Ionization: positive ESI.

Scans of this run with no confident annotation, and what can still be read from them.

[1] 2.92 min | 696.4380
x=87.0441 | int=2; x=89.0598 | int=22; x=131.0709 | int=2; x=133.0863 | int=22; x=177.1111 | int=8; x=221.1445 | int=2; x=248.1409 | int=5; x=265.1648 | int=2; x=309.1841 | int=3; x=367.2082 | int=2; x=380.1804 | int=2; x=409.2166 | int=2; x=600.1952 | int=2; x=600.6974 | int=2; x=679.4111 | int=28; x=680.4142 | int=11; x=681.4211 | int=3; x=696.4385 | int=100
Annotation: Assigned ions: 679.4111 C30H63O16+, 133.0863 C6H13O3+, 89.0598 C4H9O2+. Likely HO-PEG15-OH, OCCOCCOCCOCCOCCOCCOCCOCCOCCOCCOCCOCCOCCOCCOCCO (C30H62O16, [M+NH4]+). Likely class: Organooxygen compounds.
Chance of each structure for C30H62O16 [M+NH4]+: 73% HO-PEG15-OH, OCCOCCOCCOCCOCCOCCOCCOCCOCCOCCOCCOCCOCCOCCOCCO; 27% none of these

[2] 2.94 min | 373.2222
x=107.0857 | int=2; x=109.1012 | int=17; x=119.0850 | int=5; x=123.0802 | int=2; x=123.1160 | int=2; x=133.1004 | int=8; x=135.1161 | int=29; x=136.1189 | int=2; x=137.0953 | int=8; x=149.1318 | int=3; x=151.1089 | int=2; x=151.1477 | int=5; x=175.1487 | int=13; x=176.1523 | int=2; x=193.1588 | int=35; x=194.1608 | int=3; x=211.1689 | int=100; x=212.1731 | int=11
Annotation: Fragments: 211.1689 C13H23O2+, 193.1588 C13H21O+. [M+H]+ of C19H32O7; a weak lead is CC1=C(CCC(C)OC2OC(CO)C(O)C(O)C2O)C(C)(C)CC(=O)C1 or something close to it. Likely class: Fatty Acyls.
Chance of each structure for C19H32O7 [M+H]+: 56% CC1=C(CCC(C)OC2OC(CO)C(O)C(O)C2O)C(C)(C)CC(=O)C1; 44% none of these

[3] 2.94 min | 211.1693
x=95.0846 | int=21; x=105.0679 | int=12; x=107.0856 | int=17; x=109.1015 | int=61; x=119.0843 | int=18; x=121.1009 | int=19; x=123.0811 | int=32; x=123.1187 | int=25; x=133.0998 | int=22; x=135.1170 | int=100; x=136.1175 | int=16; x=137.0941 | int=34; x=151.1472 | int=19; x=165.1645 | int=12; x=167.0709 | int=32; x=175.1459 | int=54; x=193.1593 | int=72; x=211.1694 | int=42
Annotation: Likely formula C13H22O2 ([M+H]+, ion C13H23O2+). This scan alone may not settle the call.

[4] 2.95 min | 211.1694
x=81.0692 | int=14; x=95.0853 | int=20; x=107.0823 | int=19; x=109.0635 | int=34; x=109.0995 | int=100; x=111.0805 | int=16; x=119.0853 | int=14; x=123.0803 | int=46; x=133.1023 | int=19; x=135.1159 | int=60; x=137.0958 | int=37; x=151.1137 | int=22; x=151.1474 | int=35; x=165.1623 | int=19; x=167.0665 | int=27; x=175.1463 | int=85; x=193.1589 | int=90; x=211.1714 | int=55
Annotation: Mass differences fit H2O to 193.1589, C2H4O2 to 151.1474. Small ions: 137.0958 C9H13O+, 123.0803 C8H11O+, 95.0853 C7H11+.

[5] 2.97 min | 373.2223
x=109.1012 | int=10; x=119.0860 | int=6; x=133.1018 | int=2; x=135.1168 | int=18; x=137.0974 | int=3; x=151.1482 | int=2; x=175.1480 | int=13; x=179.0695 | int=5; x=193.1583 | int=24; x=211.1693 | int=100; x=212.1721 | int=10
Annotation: [M+H]+ of C19H32O7; a weak lead is CC1=C(CCC(C)OC2OC(CO)C(O)C(O)C2O)C(C)(C)CC(=O)C1 or something close to it. Likely class: Fatty Acyls.
Chance of each structure for C19H32O7 [M+H]+: 56% CC1=C(CCC(C)OC2OC(CO)C(O)C(O)C2O)C(C)(C)CC(=O)C1; 44% none of these

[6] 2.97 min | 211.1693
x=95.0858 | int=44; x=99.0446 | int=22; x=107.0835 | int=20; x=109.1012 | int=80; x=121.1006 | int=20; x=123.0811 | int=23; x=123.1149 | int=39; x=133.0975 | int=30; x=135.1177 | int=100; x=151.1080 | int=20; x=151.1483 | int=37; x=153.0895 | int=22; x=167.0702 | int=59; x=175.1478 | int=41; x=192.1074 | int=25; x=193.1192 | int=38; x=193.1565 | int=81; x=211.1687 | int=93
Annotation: The ion is C13H23O2+. This scan alone may not settle the call.

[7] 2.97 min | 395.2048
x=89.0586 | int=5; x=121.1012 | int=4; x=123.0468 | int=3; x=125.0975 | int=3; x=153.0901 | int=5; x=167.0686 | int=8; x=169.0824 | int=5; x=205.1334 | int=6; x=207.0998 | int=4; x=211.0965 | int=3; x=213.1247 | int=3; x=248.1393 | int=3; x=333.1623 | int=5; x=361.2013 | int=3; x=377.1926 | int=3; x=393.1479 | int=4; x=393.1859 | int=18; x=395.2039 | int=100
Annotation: The ion is C19H32NaO7+. This ion alone may not settle the call.

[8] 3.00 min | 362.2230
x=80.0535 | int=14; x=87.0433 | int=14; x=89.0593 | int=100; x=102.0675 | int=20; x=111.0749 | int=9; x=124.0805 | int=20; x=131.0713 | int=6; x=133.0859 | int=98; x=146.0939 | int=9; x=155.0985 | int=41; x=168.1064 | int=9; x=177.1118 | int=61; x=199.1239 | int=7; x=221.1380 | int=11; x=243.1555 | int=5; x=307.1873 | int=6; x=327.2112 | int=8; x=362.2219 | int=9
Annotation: Small ions: 133.0859 C6H13O3+, 89.0593 C4H9O2+.

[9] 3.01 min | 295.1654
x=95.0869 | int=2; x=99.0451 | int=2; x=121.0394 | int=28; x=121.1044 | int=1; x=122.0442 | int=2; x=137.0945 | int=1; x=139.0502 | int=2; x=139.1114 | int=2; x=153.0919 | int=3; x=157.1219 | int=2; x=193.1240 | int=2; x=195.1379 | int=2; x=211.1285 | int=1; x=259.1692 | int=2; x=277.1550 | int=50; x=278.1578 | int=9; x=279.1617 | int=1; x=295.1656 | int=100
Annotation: Likely formula C15H22N2O4 ([M+H]+, ion C15H23N2O4+). This scan alone may not settle the call.

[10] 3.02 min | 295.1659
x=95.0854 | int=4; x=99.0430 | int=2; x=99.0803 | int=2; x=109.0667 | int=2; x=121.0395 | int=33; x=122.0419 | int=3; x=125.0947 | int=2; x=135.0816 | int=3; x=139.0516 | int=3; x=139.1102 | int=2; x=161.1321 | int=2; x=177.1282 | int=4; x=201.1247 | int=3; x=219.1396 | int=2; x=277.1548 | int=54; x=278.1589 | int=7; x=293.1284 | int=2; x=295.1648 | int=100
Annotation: Likely formula C15H22N2O4 ([M+H]+, ion C15H23N2O4+). This scan alone may not settle the call.

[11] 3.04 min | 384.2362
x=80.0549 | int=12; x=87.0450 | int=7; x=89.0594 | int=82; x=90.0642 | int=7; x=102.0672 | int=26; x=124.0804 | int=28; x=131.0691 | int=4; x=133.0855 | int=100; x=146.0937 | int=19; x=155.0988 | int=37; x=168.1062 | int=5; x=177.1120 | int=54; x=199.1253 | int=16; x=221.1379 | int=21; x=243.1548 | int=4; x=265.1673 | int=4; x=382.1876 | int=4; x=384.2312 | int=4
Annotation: Small ions: 133.0855 C6H13O3+, 89.0594 C4H9O2+.

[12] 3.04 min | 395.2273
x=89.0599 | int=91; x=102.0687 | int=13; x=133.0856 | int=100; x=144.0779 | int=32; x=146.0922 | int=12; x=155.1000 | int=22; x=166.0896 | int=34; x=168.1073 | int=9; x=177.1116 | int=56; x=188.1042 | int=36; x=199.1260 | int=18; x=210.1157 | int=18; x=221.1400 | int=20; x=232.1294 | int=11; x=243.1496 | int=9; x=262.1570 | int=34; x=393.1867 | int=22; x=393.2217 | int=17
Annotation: Formula candidates: C18H35O9+ (39% of fragment height). Small ions: 146.0922 C5H12N3O2+, 133.0856 C6H13O3+, 89.0599 C4H9O2+.

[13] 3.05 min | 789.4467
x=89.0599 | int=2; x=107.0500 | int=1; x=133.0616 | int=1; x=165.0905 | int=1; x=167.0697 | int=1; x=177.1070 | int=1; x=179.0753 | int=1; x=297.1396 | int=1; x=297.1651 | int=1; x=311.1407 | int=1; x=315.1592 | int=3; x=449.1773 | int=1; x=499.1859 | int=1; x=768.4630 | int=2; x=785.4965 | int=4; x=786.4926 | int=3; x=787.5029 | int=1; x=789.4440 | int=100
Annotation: Best ion formula, uncertain: C34H70NaO18+. This ion alone may not settle the call.

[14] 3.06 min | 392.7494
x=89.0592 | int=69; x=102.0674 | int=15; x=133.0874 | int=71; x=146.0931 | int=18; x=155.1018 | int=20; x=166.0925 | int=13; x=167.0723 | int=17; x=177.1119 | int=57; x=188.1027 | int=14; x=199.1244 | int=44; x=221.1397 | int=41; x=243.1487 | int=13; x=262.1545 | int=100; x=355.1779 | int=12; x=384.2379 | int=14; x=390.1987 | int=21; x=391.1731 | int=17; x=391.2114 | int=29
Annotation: Small ions: 89.0592 C4H9O2+.

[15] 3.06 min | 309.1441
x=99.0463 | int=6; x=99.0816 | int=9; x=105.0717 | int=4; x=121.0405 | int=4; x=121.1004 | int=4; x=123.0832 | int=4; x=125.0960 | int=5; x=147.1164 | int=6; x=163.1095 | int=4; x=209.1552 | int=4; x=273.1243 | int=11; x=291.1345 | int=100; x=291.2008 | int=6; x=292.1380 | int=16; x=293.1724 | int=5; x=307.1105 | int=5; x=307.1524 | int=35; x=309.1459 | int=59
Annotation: Small ions: 147.1164 C11H15+, 125.0960 C8H13O+.

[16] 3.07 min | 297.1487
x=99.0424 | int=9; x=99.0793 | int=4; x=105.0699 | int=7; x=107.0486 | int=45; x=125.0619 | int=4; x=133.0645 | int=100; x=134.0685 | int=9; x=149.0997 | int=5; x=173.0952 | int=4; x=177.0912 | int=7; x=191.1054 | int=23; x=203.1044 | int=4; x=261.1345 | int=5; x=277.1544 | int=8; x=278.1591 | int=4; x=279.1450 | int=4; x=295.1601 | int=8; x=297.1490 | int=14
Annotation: The ion is C19H21O3+. This scan alone may not settle the call.

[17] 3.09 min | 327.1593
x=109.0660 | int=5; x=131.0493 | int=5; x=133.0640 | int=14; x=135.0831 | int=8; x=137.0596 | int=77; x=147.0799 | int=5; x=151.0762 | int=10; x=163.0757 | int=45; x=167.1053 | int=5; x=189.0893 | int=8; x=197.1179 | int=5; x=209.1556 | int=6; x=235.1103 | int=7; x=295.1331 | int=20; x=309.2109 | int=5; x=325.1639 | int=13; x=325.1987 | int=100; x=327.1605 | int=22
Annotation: The ion is C20H23O4+. This scan alone may not settle the call.

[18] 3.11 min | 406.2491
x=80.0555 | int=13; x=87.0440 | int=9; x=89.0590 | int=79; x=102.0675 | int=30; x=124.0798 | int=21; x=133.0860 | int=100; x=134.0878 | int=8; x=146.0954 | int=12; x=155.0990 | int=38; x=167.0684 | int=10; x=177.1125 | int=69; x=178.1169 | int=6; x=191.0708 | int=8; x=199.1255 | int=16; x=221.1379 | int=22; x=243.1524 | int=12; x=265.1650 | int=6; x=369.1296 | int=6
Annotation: Small ions: 133.0860 C6H13O3+, 87.0440 C4H7O2+.

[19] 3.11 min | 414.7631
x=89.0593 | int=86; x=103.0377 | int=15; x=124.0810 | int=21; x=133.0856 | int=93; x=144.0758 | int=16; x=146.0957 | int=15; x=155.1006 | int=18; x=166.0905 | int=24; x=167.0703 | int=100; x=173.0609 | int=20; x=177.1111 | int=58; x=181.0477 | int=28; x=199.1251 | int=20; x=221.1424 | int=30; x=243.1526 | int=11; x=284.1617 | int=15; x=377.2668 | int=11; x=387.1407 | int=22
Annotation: Small ions: 167.0703 C9H11O3+, 133.0856 C6H13O3+, 89.0593 C4H9O2+.

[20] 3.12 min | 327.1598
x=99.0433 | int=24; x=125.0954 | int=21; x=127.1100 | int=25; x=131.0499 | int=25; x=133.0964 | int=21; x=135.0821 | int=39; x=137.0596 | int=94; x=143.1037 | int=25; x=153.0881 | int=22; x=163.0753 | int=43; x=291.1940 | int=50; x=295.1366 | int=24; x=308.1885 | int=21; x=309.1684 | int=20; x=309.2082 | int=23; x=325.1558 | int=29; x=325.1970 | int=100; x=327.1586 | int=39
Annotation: The ion is C20H23O4+. This scan alone may not settle the call. Some main peaks are unassigned, so the spectrum may be mixed.

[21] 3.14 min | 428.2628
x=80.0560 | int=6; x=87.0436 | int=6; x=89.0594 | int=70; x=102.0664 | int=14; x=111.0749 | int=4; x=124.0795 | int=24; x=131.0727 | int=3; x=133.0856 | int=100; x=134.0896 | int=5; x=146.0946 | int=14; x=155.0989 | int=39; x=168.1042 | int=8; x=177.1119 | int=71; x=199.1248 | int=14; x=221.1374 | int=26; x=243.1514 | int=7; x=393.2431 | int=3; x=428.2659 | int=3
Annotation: Best ion formula, uncertain: C22H38NO7+. This scan alone may not settle the call.

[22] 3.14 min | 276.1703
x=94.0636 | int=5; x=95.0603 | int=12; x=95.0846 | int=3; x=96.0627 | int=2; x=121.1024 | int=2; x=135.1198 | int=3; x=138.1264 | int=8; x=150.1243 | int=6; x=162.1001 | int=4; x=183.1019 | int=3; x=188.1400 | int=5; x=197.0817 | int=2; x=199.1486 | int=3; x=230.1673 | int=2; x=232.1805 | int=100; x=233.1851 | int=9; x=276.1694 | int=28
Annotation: Best ion formula, uncertain: C15H22N3O2+. This scan alone may not settle the call.

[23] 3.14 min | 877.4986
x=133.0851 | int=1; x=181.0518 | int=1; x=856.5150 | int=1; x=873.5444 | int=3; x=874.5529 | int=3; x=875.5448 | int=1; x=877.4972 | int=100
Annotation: Best ion formula, uncertain: C38H78NaO20+. This ion alone may not settle the call.

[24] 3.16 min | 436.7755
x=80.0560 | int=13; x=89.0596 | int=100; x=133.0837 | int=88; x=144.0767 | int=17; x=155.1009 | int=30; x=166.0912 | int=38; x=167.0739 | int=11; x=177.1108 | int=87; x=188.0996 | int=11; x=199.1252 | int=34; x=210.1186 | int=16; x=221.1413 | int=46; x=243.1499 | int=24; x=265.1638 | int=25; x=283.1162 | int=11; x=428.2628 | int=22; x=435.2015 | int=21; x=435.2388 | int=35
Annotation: Small ions: 144.0767 C5H10N3O2+, 89.0596 C4H9O2+.

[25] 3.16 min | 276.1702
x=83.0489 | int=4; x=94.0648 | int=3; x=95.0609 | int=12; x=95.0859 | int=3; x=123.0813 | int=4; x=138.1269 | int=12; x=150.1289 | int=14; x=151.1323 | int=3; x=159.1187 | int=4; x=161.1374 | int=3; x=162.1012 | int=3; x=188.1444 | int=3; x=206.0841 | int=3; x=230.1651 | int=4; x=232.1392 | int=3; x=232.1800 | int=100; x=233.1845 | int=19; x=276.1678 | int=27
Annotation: Best ion formula, uncertain: C15H22N3O2+. This scan alone may not settle the call.
